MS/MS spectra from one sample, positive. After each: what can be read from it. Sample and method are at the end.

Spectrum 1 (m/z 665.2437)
{"peaks": [[71.0497,64,"C4H7O+"],[85.0289,80,"C4H5O2+"],[99.0443,15],[129.0547,34],[301.0707,12],[313.0696,70,"C17H13O6+"],[325.0694,19],[327.0497,30],[329.0650,289,"C17H13O7+"],[341.0648,84,"C18H13O7+"],[343.0809,361,"C18H15O7+"],[353.1028,20],[355.0827,16],[365.0648,25],[367.0797,11],[371.0757,19],[381.0970,67,"C21H17O7+"],[383.0757,768,"C20H15O8+"],[399.1100,11],[401.0861,60,"C20H17O9+"],[409.0920,141],[427.1020,999,"C22H19O9+"],[439.1371,16],[445.1126,575,"C22H21O10+"],[457.1490,13],[478.3196,35],[483.1640,11],[501.1726,14]]}
Call: Likely formula C32H40O15 ([M+H]+, ion C32H41O15+). Elutes at 6.3 min.

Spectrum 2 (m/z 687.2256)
{"peaks": [[68.9079,54],[85.0288,63,"C4H5O2+"],[160.0544,61],[199.0939,314,"C8H16NaO4+"],[202.1656,64],[365.0623,999,"C18H14NaO7+"],[389.3929,59],[423.0692,110,"C20H16NaO9+"],[437.1340,64],[467.0959,334,"C22H20NaO10+"],[500.2955,127],[511.1201,460,"C24H24NaO11+ (loss of C8H16O4)"],[613.1508,293,"C28H30NaO14+ (loss of C4H10O)"],[643.3727,110],[687.2275,542,"C32H40NaO15+ precursor"]]}
Call: Likely formula C32H40O15 ([M+Na]+, ion C32H40NaO15+). Elutes at 6.3 min.

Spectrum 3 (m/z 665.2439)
{"peaks": [[71.0499,50,"C4H7O+"],[85.0290,86,"C4H5O2+"],[129.0548,35],[313.0703,80,"C17H13O6+"],[327.0509,28],[327.0874,34],[329.0644,279,"C17H13O7+"],[337.0706,46,"C19H13O6+"],[338.0739,29],[339.0797,35],[341.0654,78,"C18H13O7+"],[343.0811,306,"C18H15O7+"],[353.0655,33],[354.0705,44],[355.0748,59],[365.0652,31],[381.0973,63,"C21H17O7+"],[383.0756,701,"C20H15O8+"],[401.0865,80,"C20H17O9+"],[409.0379,27],[409.0917,348],[410.0948,340],[411.0972,535],[427.1023,999,"C22H19O9+"],[428.1053,44],[429.1071,80],[445.1131,528,"C22H21O10+"],[478.3163,124]]}
Call: Likely formula C32H40O15 ([M+H]+, ion C32H41O15+). Elutes at 6.3 min.

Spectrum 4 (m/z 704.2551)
{"peaks": [[60.0420,19],[78.9277,24],[85.0289,47,"C4H5O2+"],[142.1225,126,"C8H16NO+"],[154.1220,31],[163.8188,23],[188.1282,166,"C9H18NO3+"],[200.1281,999,"C10H18NO3+"],[263.7147,23],[313.0706,88,"C17H13O6+"],[327.0497,52,"C17H11O7+"],[329.0659,69,"C17H13O7+"],[341.0653,175,"C18H13O7+"],[343.0806,247,"C18H15O7+"],[346.4258,30],[352.7513,23],[371.0740,69],[381.0916,44],[409.0916,166,"C22H17O8+"],[414.9301,26],[427.1024,559,"C22H19O9+"],[442.1516,222,"C23H24NO8+"],[456.6664,27],[496.1598,228,"C26H26NO9+"],[514.1718,62,"C26H28NO10+ (loss of C8H14O5)"],[514.7571,25],[558.1979,31],[650.2688,24]]}
Call: Likely formula C34H41NO15 ([M+H]+, ion C34H42NO15+). Elutes at 6.3 min.

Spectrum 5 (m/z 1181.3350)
{"peaks": [[301.0708,76,"C16H13O6+"],[313.0703,750,"C17H13O6+"],[325.0706,67,"C18H13O6+"],[329.0648,176,"C17H13O7+"],[337.0706,84,"C19H13O6+"],[341.0651,256,"C18H13O7+"],[343.0812,272,"C18H15O7+"],[353.0647,346,"C19H13O7+"],[355.0805,149,"C19H15O7+"],[365.0654,65,"C20H13O7+"],[367.0807,76,"C20H15O7+"],[381.0960,151,"C21H17O7+"],[383.0742,68],[393.0948,87],[409.0915,881,"C22H17O8+"],[411.1074,93,"C22H19O8+"],[427.1019,999,"C22H19O9+"],[445.1125,320,"C22H21O10+"],[477.1183,78,"C26H21O9+"],[495.1280,218,"C26H23O10+"],[511.1244,66,"C26H23O11+"],[513.1392,331,"C26H25O11+"],[529.1301,71],[817.1752,66],[835.1840,163,"C44H35O17+"],[853.1971,287,"C44H37O18+"],[871.2064,454,"C44H39O19+"],[889.2186,117,"C44H41O20+"]]}
Call: Tentative composition C56H61O28+. Elutes at 6.4 min.

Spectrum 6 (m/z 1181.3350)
{"peaks": [[151.0753,57,"C9H11O2+"],[301.0716,55,"C16H13O6+"],[313.0704,708,"C17H13O6+"],[325.0711,89,"C18H13O6+"],[329.0649,388,"C17H13O7+"],[337.0702,122,"C19H13O6+"],[341.0651,296,"C18H13O7+"],[343.0812,302,"C18H15O7+"],[353.0649,273,"C19H13O7+"],[355.0826,102,"C19H15O7+"],[367.0808,74,"C20H15O7+"],[381.0963,153,"C21H17O7+"],[383.0758,115,"C20H15O8+"],[393.0966,329,"C22H17O7+"],[409.0913,859,"C22H17O8+"],[411.1068,267,"C22H19O8+"],[427.1023,999,"C22H19O9+"],[445.1121,352,"C22H21O10+"],[495.1286,197,"C26H23O10+"],[497.1440,70,"C26H25O10+"],[513.1401,293,"C26H25O11+"],[529.1326,75],[817.1782,72],[819.1880,65],[835.1823,143,"C33H39O25+"],[853.1969,270,"C44H37O18+"],[871.2073,407,"C44H39O19+"],[889.2180,149,"C44H41O20+"]]}
Call: Tentative composition C56H61O28+. Elutes at 6.4 min.

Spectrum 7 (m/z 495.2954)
{"peaks": [[81.0703,88,"C6H9+"],[95.0859,136,"C7H11+"],[119.0858,107,"C9H11+"],[121.1016,110,"C9H13+"],[133.1011,112,"C10H13+"],[147.1168,119,"C11H15+"],[157.1010,91,"C12H13+"],[171.1170,90,"C13H15+"],[173.1322,99,"C13H17+"],[185.1319,114,"C14H17+"],[301.2166,96,"C20H29O2+ (loss of C7H14O6)"],[313.0683,103],[313.2165,116,"C21H29O2+ (loss of C6H14O6)"],[325.2177,97],[333.2412,181,"C21H33O3+ (loss of C6H10O5)"],[339.2321,98],[343.2256,83,"C22H31O3+ (loss of C5H12O5)"],[349.2126,90],[367.2242,256],[375.2538,170,"C23H35O4+ (loss of C4H8O4)"],[385.2354,165],[403.2477,129,"C24H35O5+ (loss of C3H8O3)"],[417.2654,131,"C25H37O5+ (loss of C2H6O3)"],[429.2653,84,"C26H37O5+ (loss of CH6O3)"],[441.2618,314,"C27H37O5+ (loss of 3 H2O)"],[459.2739,262,"C27H39O6+ (loss of 2 H2O)"],[477.2841,319,"C27H41O7+ (loss of H2O)"],[495.2934,999,"C27H43O8+ precursor"]]}
Call: Tentative composition C27H43O8+. Elutes at 6.4 min.

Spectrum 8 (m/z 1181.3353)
{"peaks": [[151.0752,126,"C9H11O2+"],[301.0700,72,"C16H13O6+"],[313.0700,658,"C17H13O6+"],[329.0653,999,"C17H13O7+"],[337.0705,107,"C19H13O6+"],[341.0656,310,"C18H13O7+"],[343.0804,208,"C18H15O7+"],[351.0851,101,"C20H15O6+"],[353.0652,97,"C19H13O7+"],[367.0812,138,"C20H15O7+"],[381.0969,140,"C21H17O7+"],[383.0762,209,"C20H15O8+"],[393.0966,990,"C22H17O7+"],[399.1090,76,"C21H19O8+"],[409.0917,911,"C22H17O8+"],[411.1066,688,"C22H19O8+"],[427.1023,879,"C22H19O9+"],[429.1161,109],[445.1121,404,"C22H21O10+"],[479.1339,77,"C26H23O9+"],[497.1418,236],[509.1425,77,"C27H25O10+"],[513.1400,77,"C26H25O11+"],[519.1288,117,"C28H23O10+"],[527.1534,72],[573.1607,86],[819.1797,156],[889.2200,93,"C44H41O20+"]]}
Call: Tentative composition C56H61O28+. Elutes at 6.4 min.

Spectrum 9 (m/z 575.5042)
{"peaks": [[81.0705,127,"C6H9+"],[83.0860,70,"C6H11+"],[85.1017,39,"C6H13+"],[91.0546,16,"C7H7+"],[93.0703,34,"C7H9+"],[95.0859,172,"C7H11+"],[97.1014,52,"C7H13+"],[107.0858,23,"C8H11+"],[109.1014,87,"C8H13+"],[121.1013,24,"C9H13+"],[123.1170,77,"C9H15+"],[133.1018,25,"C10H13+"],[135.1171,23,"C10H15+"],[137.1322,34,"C10H17+"],[147.1167,25,"C11H15+"],[149.1324,29,"C11H17+"],[155.0103,26],[161.1324,20,"C12H17+"],[163.1480,16,"C12H19+"],[175.1484,29,"C13H19+"],[239.2367,65,"C16H31O+"],[241.1944,28,"C18H25+"],[259.2059,37,"C18H27O+"],[263.2365,67,"C18H31O+"],[275.1999,29,"C18H27O2+"],[333.2420,26,"C21H33O3+"],[349.2401,20],[575.5032,999,"C37H67O4+ precursor"]]}
Call: Tentative composition C37H67O4+. A better scan would help confirm this. Elutes at 6.4 min.

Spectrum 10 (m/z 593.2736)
{"peaks": [[71.0498,118,"C4H7O+"],[85.0289,94,"C4H5O2+"],[121.1012,102,"C9H13+"],[133.1015,85,"C10H13+"],[147.1172,88,"C11H15+"],[155.0102,134,"C3H8O5P+"],[161.1323,173,"C12H17+"],[175.1485,84,"C13H19+"],[217.1939,101],[241.1956,339,"C18H25+"],[259.2047,316,"C18H27O+"],[301.0710,78,"C16H13O6+"],[313.0703,177,"C17H13O6+"],[327.0866,163],[333.2418,999,"C21H33O3+"],[333.2788,88,"C22H37O2+"],[335.0736,93,"C9H20O11P+"],[336.2147,80],[351.0850,143,"C13H20O9P+"],[357.0959,140,"C12H22O10P+"],[369.0948,258,"C13H22O10P+"],[395.1130,316],[413.1220,582,"C15H26O11P+ (loss of C12H20O)"],[431.1317,245,"C15H28O12P+ (loss of C12H18)"],[533.2573,153],[538.1647,73],[575.2616,122,"C27H44O11P+ (loss of H2O)"],[593.2675,308,"C27H46O12P+ precursor"]]}
Call: Probably LPI 18:4, C27H45O12P, as [M+H]+. Elutes at 6.4 min.

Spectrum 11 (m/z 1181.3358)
{"peaks": [[151.0750,149,"C9H11O2+"],[313.0706,607,"C17H13O6+"],[327.0854,68,"C18H15O6+"],[329.0653,999,"C17H13O7+"],[337.0708,162,"C19H13O6+"],[341.0661,227,"C18H13O7+"],[343.0793,174],[365.0665,72,"C20H13O7+"],[367.0806,115,"C20H15O7+"],[381.0961,191,"C21H17O7+"],[383.0745,238],[393.0959,767,"C22H17O7+"],[409.0916,949,"C22H17O8+"],[411.1071,559,"C22H19O8+"],[427.1023,951,"C22H19O9+"],[429.1152,85],[445.1130,489,"C22H21O10+"],[479.1336,81,"C26H23O9+"],[493.1152,65,"C26H21O10+"],[497.1443,228,"C26H25O10+"],[509.1458,67,"C27H25O10+"],[519.1296,78,"C28H23O10+"],[817.1675,61,"C33H37O24+"],[819.1895,165,"C44H35O16+"],[835.1882,131,"C44H35O17+"],[853.1943,84,"C44H37O18+"],[871.2053,68,"C44H39O19+"],[889.2193,161,"C44H41O20+"]]}
Call: Tentative composition C56H61O28+. Elutes at 6.4 min.

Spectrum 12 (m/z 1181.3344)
{"peaks": [[151.0753,143,"C9H11O2+"],[301.0709,72,"C16H13O6+"],[313.0703,582,"C17H13O6+"],[327.0862,67,"C18H15O6+"],[329.0653,999,"C17H13O7+"],[337.0700,174,"C19H13O6+"],[341.0657,246,"C18H13O7+"],[343.0811,220,"C18H15O7+"],[351.0863,72,"C20H15O6+"],[365.0652,69,"C20H13O7+"],[367.0818,122,"C20H15O7+"],[381.0968,240,"C21H17O7+"],[383.0764,226,"C20H15O8+"],[393.0967,759,"C22H17O7+"],[409.0917,924,"C22H17O8+"],[411.1067,579,"C22H19O8+"],[427.1019,859,"C22H19O9+"],[445.1127,457,"C22H21O10+"],[479.1324,66,"C26H23O9+"],[497.1442,267,"C26H25O10+"],[509.1446,118,"C27H25O10+"],[519.1306,88,"C28H23O10+"],[527.1542,84],[659.1989,63],[819.1929,151,"C44H35O16+"],[835.1837,160,"C44H35O17+"],[837.2002,68,"C44H37O17+"],[889.2189,197,"C44H41O20+"]]}
Call: Tentative composition C56H61O28+. Elutes at 6.4 min.

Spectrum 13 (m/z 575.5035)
{"peaks": [[81.0704,124,"C6H9+"],[83.0862,56,"C6H11+"],[85.1019,51,"C6H13+"],[93.0700,32,"C7H9+"],[95.0859,158,"C7H11+"],[97.1014,52,"C7H13+"],[107.0856,25,"C8H11+"],[109.1015,75,"C8H13+"],[121.1013,28,"C9H13+"],[123.1170,65,"C9H15+"],[133.1006,22,"C10H13+"],[135.1167,25,"C10H15+"],[137.1324,22,"C10H17+"],[147.1163,27,"C11H15+"],[149.1326,30,"C11H17+"],[155.0103,64],[161.1322,37,"C12H17+"],[175.1488,42,"C13H19+"],[239.2363,66,"C16H31O+"],[241.1948,77,"C18H25+"],[259.2054,102,"C18H27O+"],[263.2361,45,"C18H31O+"],[275.2007,63,"C18H27O2+"],[317.0615,26],[333.2421,56,"C21H33O3+"],[349.2360,39,"C21H33O4+"],[413.2092,37],[575.5027,999,"C37H67O4+ precursor"]]}
Call: Tentative composition C37H67O4+. Elutes at 6.4 min.

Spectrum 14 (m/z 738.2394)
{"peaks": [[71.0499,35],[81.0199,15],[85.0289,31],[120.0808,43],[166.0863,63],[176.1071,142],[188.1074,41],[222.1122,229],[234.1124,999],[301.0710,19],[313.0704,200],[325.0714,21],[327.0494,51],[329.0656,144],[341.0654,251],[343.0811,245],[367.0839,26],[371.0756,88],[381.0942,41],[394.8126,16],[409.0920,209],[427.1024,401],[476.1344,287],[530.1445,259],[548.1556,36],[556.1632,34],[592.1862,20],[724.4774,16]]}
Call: Candidate ion formulas, none certain: C37H40NO15+ (97% of fragment height). If C37H40NO15+: fragment formulas: 530.1445 C29H24NO9+, 476.1344 C26H22NO8+, 427.1024 C22H19O9+, 409.0920 C22H17O8+, 371.0756 C19H15O8+, 343.0811 C18H15O7+, 341.0654 C18H13O7+, 329.0656 C17H13O7+, 327.0494 C17H11O7+, 313.0704 C17H13O6+, 234.1124 C13H16NO3+, 222.1122 C12H16NO3+, 188.1074 C12H14NO+, 176.1071 C11H14NO+, 166.0863 C9H12NO2+. Elutes at 6.4 min.

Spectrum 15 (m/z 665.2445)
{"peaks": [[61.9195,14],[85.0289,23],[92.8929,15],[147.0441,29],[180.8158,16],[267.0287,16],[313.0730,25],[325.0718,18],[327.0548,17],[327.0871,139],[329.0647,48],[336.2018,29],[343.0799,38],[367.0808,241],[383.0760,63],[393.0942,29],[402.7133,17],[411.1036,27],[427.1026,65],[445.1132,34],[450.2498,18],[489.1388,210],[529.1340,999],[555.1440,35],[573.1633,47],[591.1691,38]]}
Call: Tentative composition C32H41O15+. A better scan would help confirm this. Some main peaks are unassigned, so the spectrum may be mixed. Elutes at 6.5 min.

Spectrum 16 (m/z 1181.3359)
{"peaks": [[151.0753,173,"C9H11O2+"],[313.0703,553,"C17H13O6+"],[327.0862,70,"C18H15O6+"],[329.0651,999,"C17H13O7+"],[337.0699,156,"C19H13O6+"],[341.0651,264,"C18H13O7+"],[343.0807,122,"C18H15O7+"],[351.0869,75,"C20H15O6+"],[365.0649,69,"C20H13O7+"],[367.0822,95,"C20H15O7+"],[381.0964,201,"C21H17O7+"],[383.0762,173,"C20H15O8+"],[393.0965,740,"C22H17O7+"],[409.0914,866,"C22H17O8+"],[411.1073,514,"C22H19O8+"],[427.1020,684,"C22H19O9+"],[429.1184,74,"C22H21O9+"],[445.1132,308,"C22H21O10+"],[479.1340,67,"C26H23O9+"],[497.1437,259,"C26H25O10+"],[509.1443,100,"C27H25O10+"],[519.1255,80,"C35H19O5+"],[527.1544,64],[573.1603,55],[819.1959,161],[835.1870,129,"C44H35O17+"],[853.1952,80,"C44H37O18+"],[889.2202,107,"C44H41O20+"]]}
Call: Tentative composition C56H61O28+. Elutes at 6.5 min.

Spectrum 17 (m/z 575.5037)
{"peaks": [[81.0704,129,"C6H9+"],[83.0861,60,"C6H11+"],[85.1015,34,"C6H13+"],[93.0701,20,"C7H9+"],[95.0860,154,"C7H11+"],[97.1013,32,"C7H13+"],[107.0858,23,"C8H11+"],[109.1015,96,"C8H13+"],[111.1170,20,"C8H15+"],[121.1011,29,"C9H13+"],[123.1167,70,"C9H15+"],[133.1010,27,"C10H13+"],[135.1168,22,"C10H15+"],[137.1327,39,"C10H17+"],[147.1167,20,"C11H15+"],[149.1329,12,"C11H17+"],[151.1477,20,"C11H19+"],[155.0100,22],[161.1319,28,"C12H17+"],[163.1479,17,"C12H19+"],[175.1484,16,"C13H19+"],[239.2364,65,"C16H31O+"],[241.1940,25],[259.2056,26,"C18H27O+"],[263.2378,50,"C18H31O+"],[319.2617,14],[349.2360,16,"C21H33O4+"],[575.5029,999,"C37H67O4+ precursor"]]}
Call: Tentative composition C37H67O4+. A better scan would help confirm this. Elutes at 6.5 min.

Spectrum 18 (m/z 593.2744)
{"peaks": [[71.0498,181,"C4H7O+"],[85.0289,180,"C4H5O2+"],[119.0851,68,"C9H11+"],[129.0539,69,"C6H9O3+"],[155.0103,95,"C3H8O5P+"],[161.1328,85,"C12H17+"],[217.1950,70,"C16H25+"],[234.1125,178],[235.1148,110],[241.1952,321,"C18H25+"],[259.2056,335,"C18H27O+"],[261.0371,68,"C6H14O9P+"],[301.0690,68,"C9H18O9P+"],[313.0703,212,"C17H13O6+"],[314.0750,77],[327.0859,200,"C11H20O9P+"],[333.2425,999,"C21H33O3+"],[336.2063,107],[336.2396,69],[343.0807,75,"C11H20O10P+"],[351.0849,93,"C13H20O9P+"],[357.0958,193,"C12H22O10P+"],[369.0955,295,"C13H22O10P+"],[395.1124,313,"C15H24O10P+ (loss of C12H22O2)"],[413.1220,639,"C15H26O11P+ (loss of C12H20O)"],[431.1354,265],[533.2522,89,"C25H42O10P+ (loss of C2H4O2)"],[593.2710,352,"C27H46O12P+ precursor"]]}
Call: Probably LPI 18:4, C27H45O12P, as [M+H]+. Elutes at 6.5 min.

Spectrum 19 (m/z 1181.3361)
{"peaks": [[151.0754,170,"C9H11O2+"],[301.0703,67,"C16H13O6+"],[313.0703,564,"C17H13O6+"],[329.0652,999,"C17H13O7+"],[337.0700,184,"C19H13O6+"],[341.0645,191,"C18H13O7+"],[343.0805,108,"C18H15O7+"],[351.0861,71,"C20H15O6+"],[365.0649,113,"C20H13O7+"],[367.0806,145,"C20H15O7+"],[381.0966,162,"C21H17O7+"],[383.0757,117,"C20H15O8+"],[393.0964,848,"C22H17O7+"],[409.0914,967,"C22H17O8+"],[411.1068,575,"C22H19O8+"],[427.1023,527,"C22H19O9+"],[429.1167,81,"C22H21O9+"],[445.1119,240,"C22H21O10+"],[479.1331,91,"C26H23O9+"],[497.1434,267,"C26H25O10+"],[509.1450,106,"C27H25O10+"],[519.1285,135,"C28H23O10+"],[573.1595,61],[801.1782,55,"C26H41O28+"],[819.1903,224,"C44H35O16+"],[835.1844,97,"C44H35O17+"],[837.2059,85],[855.2111,62,"C44H39O18+"]]}
Call: Tentative composition C56H61O28+. Elutes at 6.5 min.

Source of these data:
Organism: Senna hebecarpa
Acquired on: Orbitrap Fusion
Setting: botanical garden, adult live plants
Study: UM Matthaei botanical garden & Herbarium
Keywords: Plant peptides
Accession: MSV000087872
